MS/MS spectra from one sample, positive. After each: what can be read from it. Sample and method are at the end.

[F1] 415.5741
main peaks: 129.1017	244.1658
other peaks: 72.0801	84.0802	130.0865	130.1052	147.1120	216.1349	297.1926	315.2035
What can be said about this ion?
Fragments with one fitting formula: 84.0802 C5H10N+, 72.0801 C4H10N+. No formula scored well. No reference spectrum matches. Eluted at 132 s.

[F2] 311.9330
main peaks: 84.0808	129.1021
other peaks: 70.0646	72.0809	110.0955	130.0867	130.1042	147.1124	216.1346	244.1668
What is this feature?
Fragments with one fitting formula: 84.0808 C5H10N+, 72.0809 C4H10N+, 70.0646 C4H8N+. Commonly read as 84.0808 (lysine or pipecolate immonium), though other structures fit. No formula scored well. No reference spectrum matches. Eluted at 132 s.

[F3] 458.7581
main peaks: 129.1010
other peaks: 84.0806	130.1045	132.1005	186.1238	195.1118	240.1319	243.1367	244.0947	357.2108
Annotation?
Fragments with one fitting formula: 84.0806 C5H10N+. Commonly read as 84.0806 (lysine or pipecolate immonium), though other structures fit. No formula scored well. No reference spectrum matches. Eluted at 76 s.

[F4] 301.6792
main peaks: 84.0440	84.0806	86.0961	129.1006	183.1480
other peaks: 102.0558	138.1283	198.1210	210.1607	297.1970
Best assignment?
Fragments with one fitting formula: 86.0961 C5H12N+, 84.0806 C5H10N+, 84.0440 C4H6NO+. Commonly read as 86.0961 (leucine or isoleucine immonium), 84.0806 (lysine or pipecolate immonium), 84.0440 (glutamate or glutamine fragment), though other structures fit. No formula scored well. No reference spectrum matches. Eluted at 80 s.

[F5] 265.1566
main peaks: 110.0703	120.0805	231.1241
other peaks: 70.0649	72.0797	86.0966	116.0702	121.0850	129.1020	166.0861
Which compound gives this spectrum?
Fragments with one fitting formula: 116.0702 C5H10NO2+, 72.0797 C4H10N+, 70.0649 C4H8N+. Commonly read as 70.0649 (proline immonium), though other structures fit. No formula scored well. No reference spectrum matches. Eluted at 133 s.

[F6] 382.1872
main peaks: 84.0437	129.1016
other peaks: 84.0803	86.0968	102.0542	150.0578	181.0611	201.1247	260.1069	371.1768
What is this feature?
Fragments with one fitting formula: 102.0542 C4H8NO2+, 84.0803 C5H10N+, 84.0437 C4H6NO+. Commonly read as 84.0803 (lysine or pipecolate immonium), 84.0437 (glutamate or glutamine fragment), though other structures fit. No formula scored well. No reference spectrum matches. Eluted at 120 s.

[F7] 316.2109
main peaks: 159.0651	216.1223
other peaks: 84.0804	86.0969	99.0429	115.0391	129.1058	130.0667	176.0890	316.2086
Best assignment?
Fragments with one fitting formula: 84.0804 C5H10N+. No formula scored well. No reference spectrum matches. Eluted at 99 s.

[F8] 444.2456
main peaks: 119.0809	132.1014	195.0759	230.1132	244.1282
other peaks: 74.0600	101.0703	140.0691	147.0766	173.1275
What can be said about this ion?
Fragments with one fitting formula: 132.1014 C6H14NO2+, 101.0703 C4H9N2O+, 74.0600 C3H8NO+. No formula scored well. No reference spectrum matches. Eluted at 65 s.

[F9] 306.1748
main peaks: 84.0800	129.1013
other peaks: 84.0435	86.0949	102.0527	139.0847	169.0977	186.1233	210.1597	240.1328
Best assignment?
Fragments with one fitting formula: 86.0949 C5H12N+, 84.0800 C5H10N+, 84.0435 C4H6NO+. Commonly read as 84.0800 (lysine or pipecolate immonium), though other structures fit. No formula scored well. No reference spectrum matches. Eluted at 75 s.

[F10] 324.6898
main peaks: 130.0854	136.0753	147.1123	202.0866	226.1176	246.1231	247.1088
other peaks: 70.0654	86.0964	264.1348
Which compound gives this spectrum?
Fragments with one fitting formula: 86.0964 C5H12N+. Commonly read as 86.0964 (leucine or isoleucine immonium), though other structures fit. No formula scored well. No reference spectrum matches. Eluted at 110 s.

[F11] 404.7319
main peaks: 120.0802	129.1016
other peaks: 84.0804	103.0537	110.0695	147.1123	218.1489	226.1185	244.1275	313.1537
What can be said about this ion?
Fragments with one fitting formula: 110.0695 C5H8N3+, 103.0537 C8H7+, 84.0804 C5H10N+. No formula scored well. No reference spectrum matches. Eluted at 118 s.

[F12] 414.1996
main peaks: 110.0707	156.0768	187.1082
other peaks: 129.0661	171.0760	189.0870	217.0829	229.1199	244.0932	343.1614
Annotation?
No formula scored well. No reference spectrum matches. Eluted at 127 s.

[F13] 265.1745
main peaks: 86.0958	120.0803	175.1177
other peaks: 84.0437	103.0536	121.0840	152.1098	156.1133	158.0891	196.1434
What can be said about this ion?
Fragments with one fitting formula: 103.0536 C8H7+, 86.0958 C5H12N+. Commonly read as 86.0958 (leucine or isoleucine immonium), though other structures fit. Tentative formulas, best first: C11H25N2O5+ 0.08. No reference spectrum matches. Eluted at 105 s.

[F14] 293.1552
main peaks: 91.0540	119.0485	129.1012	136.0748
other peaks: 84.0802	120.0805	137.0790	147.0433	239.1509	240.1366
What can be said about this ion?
Fragments with one fitting formula: 91.0540 C7H7+, 84.0802 C5H10N+. Commonly read as 91.0540 (benzyl or tropylium), 84.0802 (lysine or pipecolate immonium), though other structures fit. No formula scored well. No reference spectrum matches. Eluted at 100 s.

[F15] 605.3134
main peaks: 143.1176	171.1137	300.1211	300.1552
other peaks: 189.0860	199.0706 [C9H7N6+]	201.1228	219.1333 [C10H15N6+]	387.1864 [C18H29NO8+•]	605.3091 [C25H45N6O11+ precursor]
Identity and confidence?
Likely formula C25H44N6O11 ([M+H]+, ion C25H45N6O11+). Eluted at 97 s.

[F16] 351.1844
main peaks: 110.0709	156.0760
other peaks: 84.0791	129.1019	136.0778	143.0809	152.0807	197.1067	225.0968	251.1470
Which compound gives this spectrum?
Fragments with one fitting formula: 84.0791 C5H10N+. Tentative formulas, best first: C13H27N4O7+ 0.09. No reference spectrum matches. Eluted at 90 s.

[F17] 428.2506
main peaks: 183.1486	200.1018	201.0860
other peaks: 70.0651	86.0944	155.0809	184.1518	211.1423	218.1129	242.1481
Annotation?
Fragments with one fitting formula: 70.0651 C4H8N+. Commonly read as 70.0651 (proline immonium), though other structures fit. No formula scored well. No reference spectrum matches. Eluted at 62 s.

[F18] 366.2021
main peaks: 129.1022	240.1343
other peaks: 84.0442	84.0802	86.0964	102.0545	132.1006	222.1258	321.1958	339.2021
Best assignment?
Fragments with one fitting formula: 102.0545 C4H8NO2+, 86.0964 C5H12N+, 84.0802 C5H10N+, 84.0442 C4H6NO+. Commonly read as 86.0964 (leucine or isoleucine immonium), 84.0802 (lysine or pipecolate immonium), 84.0442 (glutamate or glutamine fragment), though other structures fit. No formula scored well. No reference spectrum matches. Eluted at 136 s.

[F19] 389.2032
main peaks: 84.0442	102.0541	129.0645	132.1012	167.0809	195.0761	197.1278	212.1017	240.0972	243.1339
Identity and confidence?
Fragments with one fitting formula: 132.1012 C6H14NO2+, 129.0645 C5H9N2O2+, 102.0541 C4H8NO2+, 84.0442 C4H6NO+. Commonly read as 84.0442 (glutamate or glutamine fragment), though other structures fit. No formula scored well. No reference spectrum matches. Eluted at 63 s.

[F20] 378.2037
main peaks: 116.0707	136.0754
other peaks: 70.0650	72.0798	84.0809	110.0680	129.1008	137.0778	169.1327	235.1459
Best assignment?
Fragments with one fitting formula: 169.1327 C9H17N2O+, 72.0798 C4H10N+, 70.0650 C4H8N+. No formula scored well. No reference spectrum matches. Eluted at 106 s.

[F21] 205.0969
main peaks: 118.0644 [C8H8N+ (C3H5NO2 lost)]	132.0799 [C9H10N+ (C2H3NO2 lost)]	142.0645 [C10H8N+ (CH5NO2 lost)]	143.0720 [C10H9N+•]	144.0801 [C10H10N+ (CH3NO2 lost)]	146.0594 [C9H8NO+ (C2H5NO lost)]
other peaks: 115.0539 [C9H7+ (C2H6N2O2 lost)]	117.0581	130.0641 [C9H8N+ (C2H5NO2 lost)]	170.0595
What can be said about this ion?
Likely formula C11H12N2O2 ([M+H]+, ion C11H13N2O2+). Eluted at 57 s.
Structure candidates for C11H12N2O2 [M+H]+, most likely first: Tryptophan, NC(Cc1c[nH]c2ccccc12)C(=O)O: 0.22 | none of these: 0.78

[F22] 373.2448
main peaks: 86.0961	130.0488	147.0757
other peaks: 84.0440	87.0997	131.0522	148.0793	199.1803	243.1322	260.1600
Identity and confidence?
Fragments with one fitting formula: 130.0488 C5H8NO3+, 86.0961 C5H12N+, 84.0440 C4H6NO+. Commonly read as 86.0961 (leucine or isoleucine immonium), though other structures fit. Tentative formulas, best first: C22H33N2O3+ 0.47. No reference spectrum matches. Eluted at 66 s.

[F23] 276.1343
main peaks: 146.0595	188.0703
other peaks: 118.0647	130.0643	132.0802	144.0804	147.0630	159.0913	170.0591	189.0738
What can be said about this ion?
Fragments with one fitting formula: 132.0802 C9H10N+, 130.0643 C9H8N+, 118.0647 C8H8N+. No formula scored well. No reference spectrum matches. Eluted at 105 s.

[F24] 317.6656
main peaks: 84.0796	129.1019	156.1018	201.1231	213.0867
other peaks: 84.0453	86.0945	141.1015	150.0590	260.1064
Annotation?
Fragments with one fitting formula: 84.0796 C5H10N+. Commonly read as 84.0796 (lysine or pipecolate immonium), though other structures fit. No formula scored well. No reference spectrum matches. Eluted at 85 s.

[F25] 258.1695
main peaks: 113.1071	116.0705	141.1027	158.0921	175.1194
other peaks: 70.0647 [C4H8N+]	86.0960 [C5H12N+]	110.0232 [C5H4NO2+]	130.0974	155.1171
What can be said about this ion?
Ion formula probably C13H24NO4+. The call may need more than this one scan. Eluted at 128 s.
Structure candidates for C13H23NO4 [M+H]+, most likely first: 4-oxo-4-(2,2,6,6-tetramethylpiperidin-4-yl)oxybutanoic acid, CC1(C)CC(OC(=O)CCC(=O)O)CC(C)(C)N1: 0.26 | none of these: 0.74

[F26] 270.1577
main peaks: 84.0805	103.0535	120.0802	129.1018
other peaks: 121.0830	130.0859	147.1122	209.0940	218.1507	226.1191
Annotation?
Tentative formulas, best first: C16H20N3O+ 0.74. If right, neutral C16H19N3O, [M+H]+. Under C16H20N3O+: fragment formulas: 226.1191 C15H16NO+, 209.0940 C15H13O+, 103.0535 C8H7+, 84.0805 C5H10N+. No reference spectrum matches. Eluted at 117 s.

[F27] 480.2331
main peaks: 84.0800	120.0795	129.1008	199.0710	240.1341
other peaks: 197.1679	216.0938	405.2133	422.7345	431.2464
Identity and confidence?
Fragments with one fitting formula: 84.0800 C5H10N+. Commonly read as 84.0800 (lysine or pipecolate immonium), though other structures fit. No formula scored well. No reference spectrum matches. Eluted at 82 s.

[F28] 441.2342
main peaks: 116.0697 [C5H10NO2+]	169.1331	197.1275 [C10H17N2O2+]	227.1023 [C13H13N3O+•]
other peaks: 129.1004	170.1364	198.1325	228.1071	229.1155 [C10H17N2O4+]	326.1701
Annotation?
Likely formula C20H32N4O7 ([M+H]+, ion C20H33N4O7+). Eluted at 71 s.
Structure candidates for C20H32N4O7 [M+H]+, most likely first: CC(C)C(NC(=O)C1CCCN1)C(=O)NC(CCC(=O)O)C(=O)N1CCCC1C(=O)O (in silico): 0.22 | none of these: 0.78

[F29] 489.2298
main peaks: 102.0545 [C4H8NO2+]	157.0597 [C6H9N2O3+]	199.0707 [C9H7N6+]	212.0916 [C11H10N5+]	216.0975	226.0818	227.0664	229.1182 [C11H13N6+]	244.0927	359.1195
What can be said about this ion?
[M+H]+ of C19H32N6O9; a weak lead is CCC(C)C(NC(=O)C(CC(N)=O)NC(=O)C(CCC(=O)O)NC(=O)C(N)CC(N)=O)C(=O)O or something close to it. Eluted at 60 s.
Structure candidates for C19H32N6O9 [M+H]+, most likely first: CCC(C)C(NC(=O)C(CC(N)=O)NC(=O)C(CCC(=O)O)NC(=O)C(N)CC(N)=O)C(=O)O: 0.25 | CC(C)CC(NC(=O)C(CC(N)=O)NC(=O)C(CCC(=O)O)NC(=O)C(N)CC(N)=O)C(=O)O (in silico): 0.08 | none of these: 0.67

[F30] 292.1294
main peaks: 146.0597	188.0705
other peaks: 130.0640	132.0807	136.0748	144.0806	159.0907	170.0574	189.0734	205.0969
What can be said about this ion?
Fragments with one fitting formula: 136.0748 C8H10NO+, 130.0640 C9H8N+. No formula scored well. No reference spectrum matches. Eluted at 92 s.

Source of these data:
Species: Mus musculus
Acquired on: impact
Method: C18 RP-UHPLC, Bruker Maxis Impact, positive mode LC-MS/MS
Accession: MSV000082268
